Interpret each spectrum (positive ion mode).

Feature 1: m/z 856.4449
strong (>30%): 284.1251 [C13H14N7O+] 397.2103 643.3332 644.3361 856.4463 [C37H62N9O14+ precursor]
medium (5-30%): 186.1246 214.1198 285.1280 369.2148 398.2130 411.1893 496.2794 497.2388 497.2820 524.2732 [C29H38N3O6+] 610.3224 645.3389 709.3924
weak (<5%): 155.0818 [C7H11N2O2+] 157.0976 185.0926 247.1302 256.1303 370.2176 468.2848 611.3237 625.3237 710.3928
ID: Likely formula C37H61N9O14 ([M+H]+, ion C37H62N9O14+). Class: Carboxylic acids and derivatives. Confidence 0.85. Observed at 3.1 min.
Structure candidates for C37H61N9O14 [M+H]+, most likely first: CCC(C)C(NC(=O)C(CCC(=O)O)NC(=O)CNC(=O)C1CCCN1C(=O)C(NC(=O)C(N)CC(N)=O)C(C)C)C(=O)NC(C(=O)NC(CCC(=O)O)C(=O)O)C(C)C (in silico): 7%; CC(C)CC(NC(=O)C(CCC(=O)O)NC(=O)CNC(=O)C1CCCN1C(=O)C(NC(=O)C(N)CC(N)=O)C(C)C)C(=O)NC(C(=O)NC(CCC(=O)O)C(=O)O)C(C)C (in silico): 4%; other: 89%

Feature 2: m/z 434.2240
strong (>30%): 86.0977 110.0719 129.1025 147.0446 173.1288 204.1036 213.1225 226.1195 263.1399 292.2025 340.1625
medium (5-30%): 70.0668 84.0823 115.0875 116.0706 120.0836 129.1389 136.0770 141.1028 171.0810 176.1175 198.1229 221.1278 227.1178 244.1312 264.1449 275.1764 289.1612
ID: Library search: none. No formula scored well. Fragments with one fitting formula: 129.1389 C7H17N2+, 129.1025 C6H13N2O+, 116.0706 C5H10NO2+. Observed at 3.1 min.

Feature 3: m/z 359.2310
strong (>30%): 86.0976 141.1026 [C7H13N2O+] 155.1182 [C8H15N2O+] 183.1130 [C9H15N2O2+] 200.1398 [C9H18N3O2+]
medium (5-30%): 87.0561 87.1004 98.0247 110.0246 113.1078 [C6H13N2+] 120.0827 132.1021 [C6H14NO2+] 138.0919 [C8H12NO+] 142.1059 156.1218 166.0867 [C9H12NO2+] 171.1131 [C8H15N2O2+] 201.1430 255.1720 283.1662 325.1773
weak (<5%): 96.0811 115.0507 184.1165 228.1333 [C10H18N3O3+] 228.1611 245.1859 [C12H25N2O3+] 279.1701 [C15H23N2O3+]
ID: Likely formula C16H30N4O5 ([M+H]+, ion C16H31N4O5+). Class: Polypeptides. Confidence 1.00. Observed at 3.1 min.
Structure candidates for C16H30N4O5 [M+H]+, most likely first: Asn-Leu-Leu, CC(C)CC(NC(=O)C(CC(C)C)NC(=O)C(N)CC(N)=O)C(=O)O: 30%; other: 70%

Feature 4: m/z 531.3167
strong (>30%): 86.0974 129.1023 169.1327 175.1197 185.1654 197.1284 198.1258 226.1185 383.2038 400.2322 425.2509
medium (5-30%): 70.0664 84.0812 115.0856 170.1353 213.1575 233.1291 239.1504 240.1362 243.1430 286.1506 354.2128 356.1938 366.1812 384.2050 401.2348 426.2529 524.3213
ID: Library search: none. No formula scored well. Fragments with one fitting formula: 129.1023 C6H13N2O+, 115.0856 C5H11N2O+, 84.0812 C5H10N+. Possible markers: 84.0812 (lysine or pipecolate immonium). Observed at 3.2 min.

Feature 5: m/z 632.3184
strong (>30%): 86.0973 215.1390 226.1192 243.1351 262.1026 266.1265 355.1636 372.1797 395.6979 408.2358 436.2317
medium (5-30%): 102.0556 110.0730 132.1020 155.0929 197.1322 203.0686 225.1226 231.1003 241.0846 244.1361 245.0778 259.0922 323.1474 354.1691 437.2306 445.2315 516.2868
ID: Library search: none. No formula scored well. Fragments with one fitting formula: 132.1020 C6H14NO2+. Observed at 3.1 min.

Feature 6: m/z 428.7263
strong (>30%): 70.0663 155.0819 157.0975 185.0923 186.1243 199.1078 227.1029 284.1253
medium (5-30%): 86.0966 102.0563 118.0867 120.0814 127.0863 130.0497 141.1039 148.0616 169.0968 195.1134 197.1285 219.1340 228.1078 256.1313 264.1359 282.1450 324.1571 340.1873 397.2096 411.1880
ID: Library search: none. No formula scored well. Fragments with one fitting formula: 130.0497 C5H8NO3+, 127.0863 C6H11N2O+, 120.0814 C8H10N+, 118.0867 C5H12NO2+, 86.0966 C5H12N+. Possible markers: 86.0966 (leucine or isoleucine immonium). Observed at 3.1 min.

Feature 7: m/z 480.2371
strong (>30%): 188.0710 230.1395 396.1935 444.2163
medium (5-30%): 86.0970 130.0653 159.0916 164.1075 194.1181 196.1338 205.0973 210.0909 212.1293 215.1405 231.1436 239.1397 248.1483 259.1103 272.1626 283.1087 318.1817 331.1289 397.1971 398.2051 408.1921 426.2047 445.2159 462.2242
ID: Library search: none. No formula scored well. Mass differences fit 2 H2O to 444.2163, 3 H2O to 426.2047. Fragments with one fitting formula: 164.1075 C10H14NO+, 159.0916 C10H11N2+, 130.0653 C9H8N+, 86.0970 C5H12N+. Observed at 3.1 min.

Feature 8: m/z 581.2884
strong (>30%): 173.1288 230.1143 [C12H17NNaO2+]
medium (5-30%): 70.0660 86.0975 133.0620 [C7H10NaO+] 201.1244 [C12H18NaO+] 213.0875 217.0830 231.1180 244.0940 [C12H15NNaO3+] 259.0945 286.1052 346.1259 [C16H21NNaO6+] 373.1378 [C17H22N2NaO6+] 391.1479 [C17H24N2NaO7+] 433.1590 [C19H26N2NaO8+] 520.1921
weak (<5%): 102.0550 174.1314 175.0718 199.0739 270.1466 [C15H21NNaO2+] 288.1560 304.1161 328.1169 357.1782 502.1830 573.2538
ID: Tentative composition C24H42N6NaO9+. Another ion of the same compound would help confirm this. Confidence 0.71. Observed at 3.1 min.

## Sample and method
Sample origin: Mus musculus
Mass spectrometer: impact
Study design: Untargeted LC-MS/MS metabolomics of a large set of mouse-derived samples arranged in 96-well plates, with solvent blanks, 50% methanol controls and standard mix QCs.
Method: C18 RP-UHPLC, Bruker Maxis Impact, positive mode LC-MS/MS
